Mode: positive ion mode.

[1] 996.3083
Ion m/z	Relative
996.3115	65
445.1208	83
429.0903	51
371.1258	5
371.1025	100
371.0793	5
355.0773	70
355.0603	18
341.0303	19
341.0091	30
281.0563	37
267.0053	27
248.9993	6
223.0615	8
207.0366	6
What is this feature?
Likely siloxane background ion. Confidence 0.95. Eluted at 2194 s.

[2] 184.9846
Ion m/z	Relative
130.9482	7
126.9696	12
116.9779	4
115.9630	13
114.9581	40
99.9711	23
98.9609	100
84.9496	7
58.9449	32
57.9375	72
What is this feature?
Likely inorganic or metal-containing ion. Confidence 0.80. Eluted at 2201 s.

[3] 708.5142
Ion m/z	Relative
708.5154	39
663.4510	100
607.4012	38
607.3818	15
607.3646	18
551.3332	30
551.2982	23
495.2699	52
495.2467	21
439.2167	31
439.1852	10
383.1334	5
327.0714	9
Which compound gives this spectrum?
Ranked ion formulas (unconfirmed): C37H75NO9P+ (score 0.19, explains 56%). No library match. Eluted at 2201 s.

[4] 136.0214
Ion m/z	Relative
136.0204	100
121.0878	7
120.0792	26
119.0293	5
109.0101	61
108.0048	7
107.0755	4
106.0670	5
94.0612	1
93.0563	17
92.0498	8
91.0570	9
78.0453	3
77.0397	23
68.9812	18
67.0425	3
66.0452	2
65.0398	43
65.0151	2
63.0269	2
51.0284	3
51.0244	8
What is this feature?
C7H6NS+; most likely C7H5NS as [M+H]+. No structure assigned. Eluted at 2202 s.

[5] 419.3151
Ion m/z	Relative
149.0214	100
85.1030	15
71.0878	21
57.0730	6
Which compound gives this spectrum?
Composition C26H43O4+; not identified further. A better scan would help confirm this. Much of the strong signal is not assigned to this ion. Eluted at 2214 s.

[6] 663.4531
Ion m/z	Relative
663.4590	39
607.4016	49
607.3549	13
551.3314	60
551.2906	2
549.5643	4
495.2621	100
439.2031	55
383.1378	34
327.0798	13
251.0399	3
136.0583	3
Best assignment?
Tentative composition C42H64O4P+. Another ion of the same compound would help confirm this. Eluted at 2215 s.

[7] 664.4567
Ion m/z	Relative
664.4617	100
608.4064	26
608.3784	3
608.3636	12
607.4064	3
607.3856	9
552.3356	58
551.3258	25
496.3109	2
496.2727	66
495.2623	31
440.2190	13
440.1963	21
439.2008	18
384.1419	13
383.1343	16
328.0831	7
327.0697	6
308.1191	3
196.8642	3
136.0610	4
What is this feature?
Composition C42H64O4P+; not identified further. What was isolated is the M+1 isotope of that ion. Eluted at 2217 s.

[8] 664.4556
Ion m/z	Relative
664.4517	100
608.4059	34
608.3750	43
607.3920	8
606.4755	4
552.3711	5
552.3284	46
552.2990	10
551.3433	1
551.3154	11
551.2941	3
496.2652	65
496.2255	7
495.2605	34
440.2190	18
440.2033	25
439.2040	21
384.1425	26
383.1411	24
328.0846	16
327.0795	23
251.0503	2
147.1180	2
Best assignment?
Composition C42H64O4P+; not identified further. What was isolated is the M+1 isotope of that ion. Eluted at 2221 s.

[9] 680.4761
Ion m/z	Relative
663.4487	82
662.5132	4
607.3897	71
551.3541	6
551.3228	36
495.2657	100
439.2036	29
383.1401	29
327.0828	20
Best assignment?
[M+NH4]+ of C42H63O4P, probably Tris(2,4-di-tert-butylphenyl)phosphate, CC(C)(C)c1ccc(OP(=O)(Oc2ccc(C(C)(C)C)cc2C(C)(C)C)Oc2ccc(C(C)(C)C)cc2C(C)(C)C)c(C(C)(C)C)c1. Likely class: Organic phosphoric acids and derivatives. Confidence 0.83. Eluted at 2221 s.
Assigned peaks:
m/z 607.3897 C38H56O4P+ loss of C4H11N
m/z 495.2657 C30H40O4P+ loss of C12H27N
m/z 439.2036 C26H32O4P+
m/z 383.1401 C22H24O4P+
Chance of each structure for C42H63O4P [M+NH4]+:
Tris(2,4-di-tert-butylphenyl)phosphate, CC(C)(C)c1ccc(OP(=O)(Oc2ccc(C(C)(C)C)cc2C(C)(C)C)Oc2ccc(C(C)(C)C)cc2C(C)(C)C)c(C(C)(C)C)c1, p=83%
none of these, p=17%

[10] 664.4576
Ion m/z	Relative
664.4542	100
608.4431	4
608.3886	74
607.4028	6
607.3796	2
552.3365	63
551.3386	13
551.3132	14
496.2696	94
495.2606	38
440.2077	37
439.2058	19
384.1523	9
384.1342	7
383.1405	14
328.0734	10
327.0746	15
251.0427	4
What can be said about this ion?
Tentative composition C42H64O4P+. What was isolated is the M+1 isotope of that ion. Eluted at 2224 s.

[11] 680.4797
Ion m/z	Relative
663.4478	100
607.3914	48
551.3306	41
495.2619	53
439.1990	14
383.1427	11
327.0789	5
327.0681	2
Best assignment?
Composition C42H67NO4P+; not identified further. Another ion of the same compound would help confirm this. Eluted at 2224 s.

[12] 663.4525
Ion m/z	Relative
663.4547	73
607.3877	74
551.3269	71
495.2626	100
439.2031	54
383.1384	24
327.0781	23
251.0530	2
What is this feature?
Tentative composition C42H64O4P+. Another ion of the same compound would help confirm this. Eluted at 2226 s.

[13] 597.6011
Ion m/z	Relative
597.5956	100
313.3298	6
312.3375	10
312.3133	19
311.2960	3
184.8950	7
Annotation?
Composition C38H78NO3+; not identified further. What was isolated is the M+1 isotope of that ion. Eluted at 2230 s.

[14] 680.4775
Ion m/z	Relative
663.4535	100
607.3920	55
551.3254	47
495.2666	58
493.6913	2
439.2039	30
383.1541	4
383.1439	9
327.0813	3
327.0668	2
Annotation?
[M+NH4]+ of C42H63O4P, probably Tris(2,4-di-tert-butylphenyl)phosphate, CC(C)(C)c1ccc(OP(=O)(Oc2ccc(C(C)(C)C)cc2C(C)(C)C)Oc2ccc(C(C)(C)C)cc2C(C)(C)C)c(C(C)(C)C)c1. Likely class: Organic phosphoric acids and derivatives. Confidence 0.73. Eluted at 2230 s.
Assigned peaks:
m/z 663.4535 C42H64O4P+ loss of NH3
m/z 607.3920 C38H56O4P+ loss of C4H11N
m/z 495.2666 C30H40O4P+ loss of C12H27N
m/z 439.2039 C26H32O4P+
Chance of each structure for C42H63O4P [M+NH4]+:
Tris(2,4-di-tert-butylphenyl)phosphate, CC(C)(C)c1ccc(OP(=O)(Oc2ccc(C(C)(C)C)cc2C(C)(C)C)Oc2ccc(C(C)(C)C)cc2C(C)(C)C)c(C(C)(C)C)c1, p=73%
tris(3,5-ditert-butylphenyl) phosphate, CC(C)(C)c1cc(OP(=O)(Oc2cc(C(C)(C)C)cc(C(C)(C)C)c2)Oc2cc(C(C)(C)C)cc(C(C)(C)C)c2)cc(C(C)(C)C)c1, p=4%
none of these, p=23%

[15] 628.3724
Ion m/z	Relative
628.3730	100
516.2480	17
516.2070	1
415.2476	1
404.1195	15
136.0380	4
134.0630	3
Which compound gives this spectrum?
Composition C38H50N3O5+; not identified further. A better scan would help confirm this. Eluted at 2240 s.

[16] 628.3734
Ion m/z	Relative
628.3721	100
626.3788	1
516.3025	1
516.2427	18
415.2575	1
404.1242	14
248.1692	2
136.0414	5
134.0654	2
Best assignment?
Composition C38H50N3O5+; not identified further. A better scan would help confirm this. Eluted at 2242 s.

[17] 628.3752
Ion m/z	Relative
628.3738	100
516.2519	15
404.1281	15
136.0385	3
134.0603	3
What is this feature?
[M+H]+ of C38H49N3O5; best candidate, uncertain: Bemotrizinol, CCCCC(CC)COc1ccc(-c2nc(-c3ccc(OC)cc3)nc(-c3ccc(OCC(CC)CCCC)cc3O)n2)c(O)c1. Likely class: Phenol ethers. A better scan would help confirm this. Confidence 0.69. Eluted at 2244 s.
Assigned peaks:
m/z 628.3738 precursor
m/z 516.2519 C30H34N3O5+ loss of C8H16
m/z 134.0603 C8H8NO+
Chance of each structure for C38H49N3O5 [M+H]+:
Bemotrizinol, CCCCC(CC)COc1ccc(-c2nc(-c3ccc(OC)cc3)nc(-c3ccc(OCC(CC)CCCC)cc3O)n2)c(O)c1, p=69%
CCCCC(CC)COc1cc(O)cc(-c2nc(-c3ccc(OC)cc3)nc(-c3ccc(OCC(CC)CCCC)cc3O)n2)c1, p=3%
CCC(C)CC(CC)Oc1ccc(-c2nc(-c3ccc(OC)cc3)nc(-c3ccc(OC(CC)CC(C)CC)cc3O)n2)c(O)c1, p=3%
none of these, p=25%

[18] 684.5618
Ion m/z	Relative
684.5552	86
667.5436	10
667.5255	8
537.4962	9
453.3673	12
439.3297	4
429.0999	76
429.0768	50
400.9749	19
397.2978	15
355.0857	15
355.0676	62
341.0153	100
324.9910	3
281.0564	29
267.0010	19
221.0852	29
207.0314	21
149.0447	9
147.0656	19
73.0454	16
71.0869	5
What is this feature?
Likely siloxane background ion. A better scan would help confirm this. Confidence 0.87. Eluted at 2244 s.

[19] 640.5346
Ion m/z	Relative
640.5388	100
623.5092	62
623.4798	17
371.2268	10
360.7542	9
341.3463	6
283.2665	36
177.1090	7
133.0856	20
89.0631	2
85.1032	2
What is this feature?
Tentatively CCCCCCCCCCCCCCCCCCOCCOCCOCCOCCOCCOCCOCCOCCO or a related isomer (C34H70O9, [M+NH4]+). Confidence 0.65. Eluted at 2250 s.
Assigned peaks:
m/z 640.5388 precursor
m/z 623.5092 C34H71O9+ loss of NH3
m/z 371.2268 C16H35O9+
Chance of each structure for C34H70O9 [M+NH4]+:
CCCCCCCCCCCCCCCCCCOCCOCCOCCOCCOCCOCCOCCOCCO, p=65%
none of these, p=35%

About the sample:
Source given for the study: vinegar
Instrument: Agilent 5977B,  TripleTOF5600
Material: commercial vinegar
Dataset: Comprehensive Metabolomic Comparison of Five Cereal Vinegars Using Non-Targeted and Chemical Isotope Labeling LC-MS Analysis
